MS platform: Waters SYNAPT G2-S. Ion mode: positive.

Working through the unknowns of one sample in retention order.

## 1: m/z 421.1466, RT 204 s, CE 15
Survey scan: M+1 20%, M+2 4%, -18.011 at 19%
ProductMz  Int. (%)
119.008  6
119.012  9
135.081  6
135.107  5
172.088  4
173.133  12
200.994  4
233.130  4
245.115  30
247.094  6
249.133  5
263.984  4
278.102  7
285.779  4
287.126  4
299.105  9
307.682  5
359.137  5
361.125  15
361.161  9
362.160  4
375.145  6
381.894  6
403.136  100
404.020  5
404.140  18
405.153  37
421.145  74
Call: Ion formula probably C19H26NaO9+.
Peak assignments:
m/z 421.145 C19H26NaO9+ (precursor)
m/z 403.136 C19H24NaO8+ loss of H2O
m/z 375.145 C18H24NaO7+ loss of CH2O2
m/z 361.125 C17H22NaO7+ loss of C2H4O2
m/z 359.137 C16H23O9+ loss of C3H3Na
m/z 249.133 C11H21O6+ loss of C8H5NaO3
m/z 247.094 C12H16NaO4+ loss of C7H10O5
m/z 245.115 C13H18NaO3+ loss of C6H8O6
m/z 173.133 C13H17+
m/z 135.081 C9H11O+

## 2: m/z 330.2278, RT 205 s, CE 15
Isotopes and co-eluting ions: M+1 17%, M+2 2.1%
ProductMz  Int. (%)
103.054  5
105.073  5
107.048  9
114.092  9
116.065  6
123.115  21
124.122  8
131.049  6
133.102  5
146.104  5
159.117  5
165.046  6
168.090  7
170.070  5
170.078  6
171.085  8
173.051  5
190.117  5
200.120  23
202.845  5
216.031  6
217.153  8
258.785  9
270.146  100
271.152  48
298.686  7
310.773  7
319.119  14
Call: Ion formula probably C17H32NO5+. A better scan would help confirm this.
Peak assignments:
m/z 271.152 C14H23O5+ loss of C3H9N
m/z 159.117 C12H15+ loss of C5H17NO5
m/z 133.102 C10H13+ loss of C7H19NO5
m/z 131.049 C9H7O+ loss of C8H25NO4
m/z 114.092 C6H12NO+
m/z 107.048 C7H7O+
m/z 103.054 C8H7+

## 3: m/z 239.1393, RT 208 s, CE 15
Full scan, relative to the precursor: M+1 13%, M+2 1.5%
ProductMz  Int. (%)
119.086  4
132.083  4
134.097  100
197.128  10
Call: Ion formula probably C12H19N2O3+. A better scan would help confirm this.
Peak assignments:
m/z 197.128 C10H17N2O2+ loss of C2H2O
m/z 134.097 C9H12N+ loss of C3H7NO3
m/z 119.086 C9H11+ loss of C3H8N2O3

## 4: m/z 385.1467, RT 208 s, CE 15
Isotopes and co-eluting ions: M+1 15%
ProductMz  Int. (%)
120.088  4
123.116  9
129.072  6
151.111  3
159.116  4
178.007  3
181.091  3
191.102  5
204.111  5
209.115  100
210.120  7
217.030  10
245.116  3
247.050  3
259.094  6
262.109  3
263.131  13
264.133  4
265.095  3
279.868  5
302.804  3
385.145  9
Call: C16H26NaO9+; most likely C16H26O9 as [M+Na]+. No structure assigned. A better scan would help confirm this.
Peak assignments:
m/z 385.145 C16H26NaO9+ (precursor)
m/z 209.115 C10H18NaO3+ loss of C6H8O6
m/z 123.116 C9H15+

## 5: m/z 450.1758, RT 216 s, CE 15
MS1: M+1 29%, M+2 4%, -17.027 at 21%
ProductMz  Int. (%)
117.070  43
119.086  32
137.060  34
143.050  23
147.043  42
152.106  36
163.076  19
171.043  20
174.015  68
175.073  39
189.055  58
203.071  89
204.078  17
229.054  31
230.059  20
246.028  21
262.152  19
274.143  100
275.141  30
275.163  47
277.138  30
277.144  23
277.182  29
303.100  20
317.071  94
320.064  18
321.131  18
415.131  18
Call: C22H28NO9+; most likely C22H27NO9 as [M+H]+. No structure assigned. Likely class: Organooxygen compounds. A better scan would help confirm this.
Structure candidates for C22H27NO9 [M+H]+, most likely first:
COc1cc(C=CC=CC(=O)N2CCCC2)ccc1OC1OC(C(=O)O)C(O)C(O)C1O (in silico) 0.17
none of these 0.83
Peak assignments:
m/z 321.131 C17H21O6+ loss of C5H7NO3
m/z 303.100 C20H15O3+ loss of C2H13NO6
m/z 277.144 C16H21O4+ loss of C6H7NO5
m/z 275.163 C17H23O3+ loss of C5H5NO6
m/z 275.141 C20H19O+ loss of C2H9NO8
m/z 274.143 C16H20NO3+ loss of C6H8O6
m/z 229.054 C6H13O9+
m/z 203.071 C12H11O3+
m/z 189.055 C11H9O3+
m/z 171.043 C11H7O2+
m/z 163.076 C10H11O2+
m/z 152.106 C9H14NO+
m/z 147.043 C9H7O2+
m/z 143.050 C10H7O+
m/z 137.060 C8H9O2+
m/z 119.086 C9H11+
m/z 117.070 C9H9+

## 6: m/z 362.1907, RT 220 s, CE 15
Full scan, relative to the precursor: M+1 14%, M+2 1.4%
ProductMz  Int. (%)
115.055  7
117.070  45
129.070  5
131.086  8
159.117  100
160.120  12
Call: Low-mass fragments fit 159.117 C12H15+, 131.086 C10H11+, 117.070 C9H9+, 115.055 C9H7+.

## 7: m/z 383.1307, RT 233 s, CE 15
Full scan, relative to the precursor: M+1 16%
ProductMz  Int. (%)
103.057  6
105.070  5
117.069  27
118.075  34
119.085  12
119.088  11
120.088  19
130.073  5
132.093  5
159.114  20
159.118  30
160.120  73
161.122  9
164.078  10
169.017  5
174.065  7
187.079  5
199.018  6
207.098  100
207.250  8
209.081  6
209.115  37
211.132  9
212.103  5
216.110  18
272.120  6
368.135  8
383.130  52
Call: C16H24NaO9+; most likely C16H24O9 as [M+Na]+. No structure assigned. A better scan would help confirm this.
Peak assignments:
m/z 383.130 C16H24NaO9+ (precursor)
m/z 209.115 C10H18NaO3+ loss of C6H6O6
m/z 209.081 C11H13O4+ loss of C5H11NaO5
m/z 207.098 C10H16NaO3+ loss of C6H8O6
m/z 159.118 C12H15+
m/z 105.070 C8H9+

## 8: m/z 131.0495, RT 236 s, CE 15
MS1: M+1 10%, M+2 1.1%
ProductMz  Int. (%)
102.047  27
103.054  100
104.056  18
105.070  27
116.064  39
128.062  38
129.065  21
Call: Composition C9H7O+; not identified further. A better scan would help confirm this.

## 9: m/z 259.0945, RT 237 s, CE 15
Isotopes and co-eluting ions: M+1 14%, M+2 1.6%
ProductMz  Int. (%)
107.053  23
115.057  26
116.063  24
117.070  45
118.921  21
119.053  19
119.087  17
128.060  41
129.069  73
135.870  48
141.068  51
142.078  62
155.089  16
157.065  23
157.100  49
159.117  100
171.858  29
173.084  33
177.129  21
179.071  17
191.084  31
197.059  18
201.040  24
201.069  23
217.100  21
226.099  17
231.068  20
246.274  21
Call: Composition C15H15O4+; not identified further. A better scan would help confirm this. Much of the strong signal is not assigned to this ion.

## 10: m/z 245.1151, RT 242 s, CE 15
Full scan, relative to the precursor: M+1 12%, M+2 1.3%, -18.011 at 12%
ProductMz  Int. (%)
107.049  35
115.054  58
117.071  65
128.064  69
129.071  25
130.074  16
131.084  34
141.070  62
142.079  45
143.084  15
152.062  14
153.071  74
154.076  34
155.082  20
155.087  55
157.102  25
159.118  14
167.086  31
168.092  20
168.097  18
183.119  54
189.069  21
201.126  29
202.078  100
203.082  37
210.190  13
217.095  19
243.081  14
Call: Ion formula probably C13H18NaO3+. Another ion of the same compound would help confirm this.
Peak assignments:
m/z 201.126 C12H18NaO+ loss of CO2
m/z 167.086 C13H11+ loss of H7NaO3
m/z 159.118 C12H15+ loss of CH3NaO3
m/z 157.102 C12H13+ loss of CH5NaO3
m/z 155.087 C12H11+ loss of CH7NaO3
m/z 153.071 C12H9+ loss of CH9NaO3
m/z 141.070 C11H9+ loss of C2H9NaO3
m/z 129.071 C10H9+ loss of C3H9NaO3
m/z 117.071 C9H9+ loss of C4H9NaO3
m/z 115.054 C9H7+ loss of C4H11NaO3
m/z 107.049 C7H7O+ loss of C6H11NaO2

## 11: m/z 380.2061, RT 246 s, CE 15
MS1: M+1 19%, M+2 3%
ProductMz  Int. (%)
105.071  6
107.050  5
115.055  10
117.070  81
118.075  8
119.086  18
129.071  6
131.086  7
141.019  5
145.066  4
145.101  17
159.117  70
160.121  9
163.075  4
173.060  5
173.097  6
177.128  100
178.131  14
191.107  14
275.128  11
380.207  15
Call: Ion formula probably C20H30NO6+.
Peak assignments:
m/z 380.207 C20H30NO6+ (precursor)
m/z 275.128 C16H19O4+ loss of C4H11NO2
m/z 191.107 C12H15O2+ loss of C8H15NO4
m/z 177.128 C12H17O+
m/z 173.097 C12H13O+
m/z 173.060 C11H9O2+
m/z 159.117 C12H15+
m/z 145.101 C11H13+
m/z 141.019 C6H5O4+
m/z 131.086 C10H11+
m/z 129.071 C10H9+
m/z 119.086 C9H11+
m/z 117.070 C9H9+
m/z 115.055 C9H7+
m/z 107.050 C7H7O+
m/z 105.071 C8H9+

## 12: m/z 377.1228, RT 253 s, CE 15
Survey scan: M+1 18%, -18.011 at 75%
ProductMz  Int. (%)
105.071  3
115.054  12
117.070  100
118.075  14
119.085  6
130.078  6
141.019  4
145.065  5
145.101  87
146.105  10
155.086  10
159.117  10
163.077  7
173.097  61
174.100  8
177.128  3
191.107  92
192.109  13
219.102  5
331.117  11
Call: Ion formula probably C19H21O8+. Another ion of the same compound would help confirm this.
Peak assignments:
m/z 331.117 C18H19O6+ loss of CH2O2
m/z 219.102 C13H15O3+ loss of C6H6O5
m/z 191.107 C12H15O2+ loss of C7H6O6
m/z 173.097 C12H13O+
m/z 163.077 C10H11O2+
m/z 159.117 C12H15+
m/z 155.086 C12H11+
m/z 145.101 C11H13+
m/z 145.065 C10H9O+
m/z 141.019 C6H5O4+
m/z 119.085 C9H11+
m/z 117.070 C9H9+
m/z 115.054 C9H7+

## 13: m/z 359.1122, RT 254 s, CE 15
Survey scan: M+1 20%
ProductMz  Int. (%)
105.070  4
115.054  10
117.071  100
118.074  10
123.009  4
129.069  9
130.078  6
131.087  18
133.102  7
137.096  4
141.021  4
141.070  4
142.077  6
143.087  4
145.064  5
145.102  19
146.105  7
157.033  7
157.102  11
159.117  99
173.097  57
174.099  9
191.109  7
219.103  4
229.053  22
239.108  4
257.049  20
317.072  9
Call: Low-mass fragments fit 159.117 C12H15+, 157.102 C12H13+, 145.102 C11H13+, 133.102 C10H13+, 131.087 C10H11+, 117.071 C9H9+.

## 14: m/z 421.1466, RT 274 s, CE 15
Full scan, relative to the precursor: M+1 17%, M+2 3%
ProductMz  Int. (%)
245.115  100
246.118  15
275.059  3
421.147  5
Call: C19H26NaO9+; most likely C19H26O9 as [M+Na]+. No structure assigned.
Peak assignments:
m/z 421.147 C19H26NaO9+ (precursor)
m/z 245.115 C13H18NaO3+ loss of C6H8O6

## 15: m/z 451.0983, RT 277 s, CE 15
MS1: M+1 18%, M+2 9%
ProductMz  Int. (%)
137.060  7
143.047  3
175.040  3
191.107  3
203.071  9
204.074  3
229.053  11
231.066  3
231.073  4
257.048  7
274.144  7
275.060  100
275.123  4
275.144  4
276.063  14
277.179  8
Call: Ion formula probably C19H24KO10+. Another ion of the same compound would help confirm this. Much of the strong signal is not assigned to this ion.

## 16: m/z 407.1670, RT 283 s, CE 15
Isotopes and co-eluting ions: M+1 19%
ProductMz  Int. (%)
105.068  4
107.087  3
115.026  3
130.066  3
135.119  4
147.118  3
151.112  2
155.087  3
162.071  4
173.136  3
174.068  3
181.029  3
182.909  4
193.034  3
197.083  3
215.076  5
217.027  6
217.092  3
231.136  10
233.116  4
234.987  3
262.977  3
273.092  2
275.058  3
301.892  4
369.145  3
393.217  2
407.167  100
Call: Neutral losses: C6H8O6 to 231.136. Low-mass fragments fit 155.087 C12H11+, 147.118 C11H15+, 130.066 C9H8N+, 107.087 C8H11+.

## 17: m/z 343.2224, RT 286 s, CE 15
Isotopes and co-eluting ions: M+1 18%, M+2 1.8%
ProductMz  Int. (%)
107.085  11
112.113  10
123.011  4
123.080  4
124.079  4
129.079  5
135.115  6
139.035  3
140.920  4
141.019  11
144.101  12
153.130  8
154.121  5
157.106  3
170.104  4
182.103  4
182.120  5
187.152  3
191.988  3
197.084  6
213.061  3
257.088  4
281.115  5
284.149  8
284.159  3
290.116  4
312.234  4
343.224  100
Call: Neutral losses: C3H9N to 284.149. Low-mass fragments fit 112.113 C7H14N+.

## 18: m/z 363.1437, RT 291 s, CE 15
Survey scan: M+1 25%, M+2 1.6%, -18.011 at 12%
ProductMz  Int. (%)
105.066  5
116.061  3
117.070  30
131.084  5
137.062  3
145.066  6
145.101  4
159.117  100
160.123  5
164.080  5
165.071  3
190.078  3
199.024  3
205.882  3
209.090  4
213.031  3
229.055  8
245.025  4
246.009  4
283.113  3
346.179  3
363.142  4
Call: Ion formula probably C19H23O7+.
Peak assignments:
m/z 363.142 C19H23O7+ (precursor)
m/z 159.117 C12H15+
m/z 145.101 C11H13+
m/z 131.084 C10H11+
m/z 117.070 C9H9+

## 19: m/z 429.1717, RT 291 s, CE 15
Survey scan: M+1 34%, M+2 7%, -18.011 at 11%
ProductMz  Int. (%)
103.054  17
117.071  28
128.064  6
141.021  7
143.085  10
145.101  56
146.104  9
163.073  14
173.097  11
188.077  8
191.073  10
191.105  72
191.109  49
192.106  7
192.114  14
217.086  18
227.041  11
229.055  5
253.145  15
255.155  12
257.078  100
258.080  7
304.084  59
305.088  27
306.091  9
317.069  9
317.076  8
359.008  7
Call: Low-mass fragments fit 145.101 C11H13+, 117.071 C9H9+, 103.054 C8H7+.
